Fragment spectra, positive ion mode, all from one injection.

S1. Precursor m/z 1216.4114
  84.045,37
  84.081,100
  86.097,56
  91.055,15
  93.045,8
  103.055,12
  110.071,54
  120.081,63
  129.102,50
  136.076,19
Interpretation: By mass alone: 120.081 C8H10N+, 110.071 C5H8N3+, 103.055 C8H7+, 93.045 C5H5N2+, 91.055 C7H7+, 86.097 C5H12N+, 84.081 C5H10N+, 84.045 C4H6NO+. Commonly read as 120.081 (phenylalanine immonium), 110.071 (histidine immonium), 86.097 (leucine or isoleucine immonium), though other structures fit. Retention 6.1 min.

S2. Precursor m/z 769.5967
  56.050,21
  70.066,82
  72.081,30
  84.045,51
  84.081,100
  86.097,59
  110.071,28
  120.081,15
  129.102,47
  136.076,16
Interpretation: By mass alone: 120.081 C8H10N+, 110.071 C5H8N3+, 86.097 C5H12N+, 84.081 C5H10N+, 84.045 C4H6NO+, 72.081 C4H10N+, 70.066 C4H8N+, 56.050 C3H6N+. Commonly read as 110.071 (histidine immonium), 86.097 (leucine or isoleucine immonium), 84.081 (lysine or pipecolate immonium), though other structures fit. Retention 6.1 min.

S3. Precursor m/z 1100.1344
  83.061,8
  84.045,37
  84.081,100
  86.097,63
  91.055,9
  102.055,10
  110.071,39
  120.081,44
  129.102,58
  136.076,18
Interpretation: By mass alone: 120.081 C8H10N+, 110.071 C5H8N3+, 102.055 C4H8NO2+, 91.055 C7H7+, 86.097 C5H12N+, 84.081 C5H10N+, 84.045 C4H6NO+, 83.061 C4H7N2+. Commonly read as 120.081 (phenylalanine immonium), 110.071 (histidine immonium), 86.097 (leucine or isoleucine immonium), though other structures fit. Retention 6.1 min.

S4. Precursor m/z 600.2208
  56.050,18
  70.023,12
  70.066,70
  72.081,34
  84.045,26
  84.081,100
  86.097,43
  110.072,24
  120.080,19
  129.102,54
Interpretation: By mass alone: 120.080 C8H10N+, 110.072 C5H8N3+, 86.097 C5H12N+, 84.081 C5H10N+, 84.045 C4H6NO+, 72.081 C4H10N+, 70.066 C4H8N+, 56.050 C3H6N+. Commonly read as 120.080 (phenylalanine immonium), 110.072 (histidine immonium), 86.097 (leucine or isoleucine immonium), though other structures fit. Candidate ion formulas, none certain: C26H38N3O11S+ (91% of fragment height). Retention 6.1 min.

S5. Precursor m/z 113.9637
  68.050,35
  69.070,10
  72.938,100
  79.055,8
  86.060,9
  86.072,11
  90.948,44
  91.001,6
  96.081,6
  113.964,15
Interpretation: Likely iron adduct ion: FeC2H4NO+. Retention 7.5 min.

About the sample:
Species: Golden Syrian hamster
MS platform: Q Exactive Plus
Run details: health: infected with Leishmania donovani; method: C8 column, positive mode, Q Exactive Plus; material: gut; treatment: no antibiotics
Project: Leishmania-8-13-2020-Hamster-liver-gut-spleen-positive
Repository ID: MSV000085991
